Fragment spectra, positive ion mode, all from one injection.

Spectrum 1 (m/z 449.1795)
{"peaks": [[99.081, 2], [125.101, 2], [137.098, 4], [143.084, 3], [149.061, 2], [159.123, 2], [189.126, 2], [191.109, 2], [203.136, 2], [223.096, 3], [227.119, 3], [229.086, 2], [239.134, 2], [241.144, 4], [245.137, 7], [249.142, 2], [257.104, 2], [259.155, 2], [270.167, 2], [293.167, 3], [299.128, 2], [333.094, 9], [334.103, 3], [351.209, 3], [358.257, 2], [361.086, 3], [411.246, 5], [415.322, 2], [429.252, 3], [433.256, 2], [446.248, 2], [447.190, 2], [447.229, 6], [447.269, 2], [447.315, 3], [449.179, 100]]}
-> Ion formula probably C21H30NaO9+. A better scan would help confirm this. Retention 4.4 min.

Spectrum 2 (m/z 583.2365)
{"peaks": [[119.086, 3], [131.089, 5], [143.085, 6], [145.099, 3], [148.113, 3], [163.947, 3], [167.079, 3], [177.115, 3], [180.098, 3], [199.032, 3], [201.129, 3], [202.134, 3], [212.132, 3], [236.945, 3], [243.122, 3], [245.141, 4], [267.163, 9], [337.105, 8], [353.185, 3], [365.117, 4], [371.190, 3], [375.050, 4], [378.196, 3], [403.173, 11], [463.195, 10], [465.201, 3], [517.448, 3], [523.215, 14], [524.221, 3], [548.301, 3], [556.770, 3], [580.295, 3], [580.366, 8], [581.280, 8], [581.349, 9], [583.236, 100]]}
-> Composition C26H40NaO13+; not identified further. A better scan would help confirm this. Retention 4.4 min.

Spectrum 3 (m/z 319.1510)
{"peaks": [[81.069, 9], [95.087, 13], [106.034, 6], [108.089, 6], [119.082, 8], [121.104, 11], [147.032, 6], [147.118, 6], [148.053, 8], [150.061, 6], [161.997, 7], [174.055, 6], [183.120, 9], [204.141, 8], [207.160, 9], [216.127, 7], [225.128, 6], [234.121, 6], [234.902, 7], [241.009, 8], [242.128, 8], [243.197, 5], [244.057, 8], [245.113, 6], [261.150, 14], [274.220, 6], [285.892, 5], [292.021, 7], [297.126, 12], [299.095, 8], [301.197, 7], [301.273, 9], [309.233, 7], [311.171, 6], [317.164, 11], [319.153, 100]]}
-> Ion formula probably C16H24NaO5+. A better scan would help confirm this. Retention 4.4 min.

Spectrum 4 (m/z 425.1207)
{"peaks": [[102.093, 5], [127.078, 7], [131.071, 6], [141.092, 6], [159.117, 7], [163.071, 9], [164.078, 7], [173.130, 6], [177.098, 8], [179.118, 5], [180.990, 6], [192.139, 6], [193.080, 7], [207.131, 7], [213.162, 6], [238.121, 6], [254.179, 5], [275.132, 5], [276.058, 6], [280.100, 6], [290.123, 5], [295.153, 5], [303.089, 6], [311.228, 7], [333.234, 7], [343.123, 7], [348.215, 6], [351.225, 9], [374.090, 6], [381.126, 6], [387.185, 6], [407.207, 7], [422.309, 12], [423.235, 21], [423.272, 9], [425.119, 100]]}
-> Ion formula probably C21H22NaO8+. A better scan would help confirm this. Retention 4.4 min.

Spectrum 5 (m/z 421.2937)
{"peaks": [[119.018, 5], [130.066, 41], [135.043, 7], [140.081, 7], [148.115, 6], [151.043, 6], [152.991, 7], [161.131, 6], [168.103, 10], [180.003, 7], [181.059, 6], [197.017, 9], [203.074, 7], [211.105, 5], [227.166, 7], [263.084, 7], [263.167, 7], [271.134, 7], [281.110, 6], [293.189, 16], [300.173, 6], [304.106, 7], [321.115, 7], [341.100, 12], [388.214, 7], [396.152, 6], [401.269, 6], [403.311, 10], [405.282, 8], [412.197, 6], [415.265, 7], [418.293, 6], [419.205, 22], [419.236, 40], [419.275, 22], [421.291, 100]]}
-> Low-mass fragments fit 168.103 C9H14NO2+, 140.081 C6H10N3O+. Formula: undetermined. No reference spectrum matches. Retention 4.4 min.

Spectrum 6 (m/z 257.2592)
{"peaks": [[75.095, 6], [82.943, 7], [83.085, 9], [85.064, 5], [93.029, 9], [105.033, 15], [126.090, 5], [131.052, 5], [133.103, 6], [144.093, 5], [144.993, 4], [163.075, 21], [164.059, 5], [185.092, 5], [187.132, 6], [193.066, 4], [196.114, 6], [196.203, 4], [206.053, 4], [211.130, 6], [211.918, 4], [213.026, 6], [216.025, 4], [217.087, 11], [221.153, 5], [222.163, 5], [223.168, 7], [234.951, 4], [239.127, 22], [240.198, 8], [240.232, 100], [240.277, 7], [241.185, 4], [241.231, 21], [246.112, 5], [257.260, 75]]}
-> Likely formula C15H32N2O ([M+H]+, ion C15H33N2O+). Retention 4.4 min.
Peak formulas, by exact mass: 83.085 C6H11+; 126.090 C7H12NO+; 240.232 C15H30NO+; 257.260 precursor
Ranked candidates for C15H32N2O [M+H]+: N-(3-aminopropyl)dodecanamide, CCCCCCCCCCCC(=O)NCCCN 14%; N-(6-aminohexyl)nonanamide, CCCCCCCCC(=O)NCCCCCCN (in silico) 3%; not listed 83%

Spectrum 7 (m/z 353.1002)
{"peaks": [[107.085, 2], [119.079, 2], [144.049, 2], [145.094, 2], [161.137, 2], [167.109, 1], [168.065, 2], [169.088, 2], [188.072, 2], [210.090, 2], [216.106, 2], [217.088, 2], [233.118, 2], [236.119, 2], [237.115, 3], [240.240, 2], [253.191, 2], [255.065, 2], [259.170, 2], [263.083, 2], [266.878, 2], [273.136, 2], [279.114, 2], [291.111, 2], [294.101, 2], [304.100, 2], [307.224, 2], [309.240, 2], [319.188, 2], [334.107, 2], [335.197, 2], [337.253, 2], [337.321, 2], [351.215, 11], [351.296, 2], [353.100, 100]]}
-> Ion formula probably C18H18NaO6+. A better scan would help confirm this. Retention 4.4 min.

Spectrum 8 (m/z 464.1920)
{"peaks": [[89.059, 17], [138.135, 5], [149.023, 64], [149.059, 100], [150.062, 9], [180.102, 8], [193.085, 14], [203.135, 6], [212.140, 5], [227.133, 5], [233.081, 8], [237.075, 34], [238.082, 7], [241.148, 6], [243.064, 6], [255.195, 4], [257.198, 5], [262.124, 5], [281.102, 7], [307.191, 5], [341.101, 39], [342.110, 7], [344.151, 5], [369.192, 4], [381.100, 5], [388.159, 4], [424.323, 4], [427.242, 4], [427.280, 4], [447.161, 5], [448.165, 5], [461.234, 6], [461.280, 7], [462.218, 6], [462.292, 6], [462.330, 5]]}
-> Likely formula C23H26O9 ([M+NH4]+, ion C23H30NO9+). A better scan would help confirm this. Retention 4.4 min.
Peak formulas, by exact mass: 89.059 C4H9O2+; 149.023 C8H5O3+; 149.059 C9H9O2+; 180.102 C10H14NO2+; 193.085 C11H13O3+; 233.081 C13H13O4+; 237.075 C12H13O5+; 281.102 C14H17O6+; 307.191 C18H27O4+; 344.151 C19H22NO5+; 388.159 C17H26NO9+

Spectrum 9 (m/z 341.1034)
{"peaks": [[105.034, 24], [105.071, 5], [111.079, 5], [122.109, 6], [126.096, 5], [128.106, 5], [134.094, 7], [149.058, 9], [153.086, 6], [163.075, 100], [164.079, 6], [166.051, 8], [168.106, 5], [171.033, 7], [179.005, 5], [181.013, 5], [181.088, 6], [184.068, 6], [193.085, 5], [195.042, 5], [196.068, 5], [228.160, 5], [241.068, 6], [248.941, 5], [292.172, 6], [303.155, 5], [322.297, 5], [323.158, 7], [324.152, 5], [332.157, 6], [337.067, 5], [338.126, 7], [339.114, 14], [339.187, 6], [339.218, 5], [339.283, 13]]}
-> Ion formula probably C19H17O6+. A better scan would help confirm this. Retention 4.4 min.
Peak formulas, by exact mass: 105.034 C7H5O+; 163.075 C10H11O2+; 181.013 C8H5O5+

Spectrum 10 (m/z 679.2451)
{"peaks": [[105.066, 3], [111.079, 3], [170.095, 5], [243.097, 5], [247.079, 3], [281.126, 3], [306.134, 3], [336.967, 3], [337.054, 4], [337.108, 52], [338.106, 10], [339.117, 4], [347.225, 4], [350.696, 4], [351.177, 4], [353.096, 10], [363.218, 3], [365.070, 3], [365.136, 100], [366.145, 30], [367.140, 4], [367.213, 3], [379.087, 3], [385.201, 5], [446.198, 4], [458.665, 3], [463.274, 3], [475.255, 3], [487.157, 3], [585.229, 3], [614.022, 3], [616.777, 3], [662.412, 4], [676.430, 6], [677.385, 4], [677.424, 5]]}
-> Ion formula probably C35H35N8O5S+. A better scan would help confirm this. Retention 4.5 min.
Peak formulas, by exact mass: 243.097 C10H15N2O5+
Ranked candidates for C35H34N8O5S [M+H]+: [C-]#[N+]C(=Cc1cc2c(s1)-c1ccc(N(C)CCOC(=O)NCc3ccc(COc4nc(N)nc5nc[nH]c45)cc3)cc1C2(C)C)C(=O)OC 13%; COC(=O)C(C#N)=Cc1cc2c(s1)-c1ccc(N(C)CCOC(=O)NCc3ccc(COc4nc(N)nc5nc[nH]c45)cc3)cc1C2(C)C 7%; not listed 80%

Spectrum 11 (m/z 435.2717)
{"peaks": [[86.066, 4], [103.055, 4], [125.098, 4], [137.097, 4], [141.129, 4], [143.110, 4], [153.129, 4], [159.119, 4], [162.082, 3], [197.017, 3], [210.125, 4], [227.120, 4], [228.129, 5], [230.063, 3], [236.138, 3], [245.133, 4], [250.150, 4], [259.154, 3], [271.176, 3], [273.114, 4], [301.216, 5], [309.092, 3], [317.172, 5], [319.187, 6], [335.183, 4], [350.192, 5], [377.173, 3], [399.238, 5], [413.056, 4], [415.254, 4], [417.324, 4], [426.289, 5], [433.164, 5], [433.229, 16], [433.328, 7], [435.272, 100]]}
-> Ion formula probably C25H39O6+. A better scan would help confirm this. Retention 4.5 min.

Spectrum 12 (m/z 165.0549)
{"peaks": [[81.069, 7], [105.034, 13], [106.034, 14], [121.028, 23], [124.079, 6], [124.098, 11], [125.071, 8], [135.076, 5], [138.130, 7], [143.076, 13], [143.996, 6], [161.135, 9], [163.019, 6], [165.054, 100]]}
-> Composition C9H9O3+; not identified further. Retention 4.5 min.

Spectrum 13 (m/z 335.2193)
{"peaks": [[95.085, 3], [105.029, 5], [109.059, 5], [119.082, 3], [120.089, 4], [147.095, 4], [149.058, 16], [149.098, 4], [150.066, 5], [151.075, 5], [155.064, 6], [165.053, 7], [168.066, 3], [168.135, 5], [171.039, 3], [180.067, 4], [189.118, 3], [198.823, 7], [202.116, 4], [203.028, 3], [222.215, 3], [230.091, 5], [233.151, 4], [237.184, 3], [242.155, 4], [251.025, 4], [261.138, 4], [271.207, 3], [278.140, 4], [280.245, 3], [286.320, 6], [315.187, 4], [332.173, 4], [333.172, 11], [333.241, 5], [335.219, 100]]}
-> Ion formula probably C18H32NaO4+. Retention 4.5 min.

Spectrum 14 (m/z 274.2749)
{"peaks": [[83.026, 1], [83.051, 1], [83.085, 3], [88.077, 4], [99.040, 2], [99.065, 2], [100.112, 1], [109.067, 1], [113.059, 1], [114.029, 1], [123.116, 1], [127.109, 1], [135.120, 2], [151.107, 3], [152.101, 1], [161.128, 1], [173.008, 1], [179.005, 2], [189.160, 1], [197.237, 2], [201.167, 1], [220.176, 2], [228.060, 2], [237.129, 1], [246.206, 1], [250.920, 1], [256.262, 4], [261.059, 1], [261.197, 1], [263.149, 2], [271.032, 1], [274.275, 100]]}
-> Ion formula probably C16H36NO2+. Retention 4.6 min.

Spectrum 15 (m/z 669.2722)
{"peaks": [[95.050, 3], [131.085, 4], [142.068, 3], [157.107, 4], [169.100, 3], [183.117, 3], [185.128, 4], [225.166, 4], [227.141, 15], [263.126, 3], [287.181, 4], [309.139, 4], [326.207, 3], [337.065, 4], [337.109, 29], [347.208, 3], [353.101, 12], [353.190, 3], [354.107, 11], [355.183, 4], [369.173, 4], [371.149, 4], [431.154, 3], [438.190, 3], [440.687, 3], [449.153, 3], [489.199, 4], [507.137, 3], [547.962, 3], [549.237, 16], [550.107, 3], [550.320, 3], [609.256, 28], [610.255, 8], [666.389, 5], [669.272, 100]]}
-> Ion formula probably C30H46NaO15+. A better scan would help confirm this. Retention 4.6 min.
Peak formulas, by exact mass: 131.085 C10H11+; 183.117 C14H15+; 227.141 C14H20NaO+; 263.126 C13H20NaO4+; 337.109 C11H22NaO10+; 347.208 C17H31O7+; 353.190 C26H25O+; 489.199 C22H33O12+; 507.137 C20H27O15+; 609.256 C30H41O13+; 669.272 precursor

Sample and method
Organism: Homo sapiens
Acquired on: maXis
Material: feces
Title: Danone fermentation study
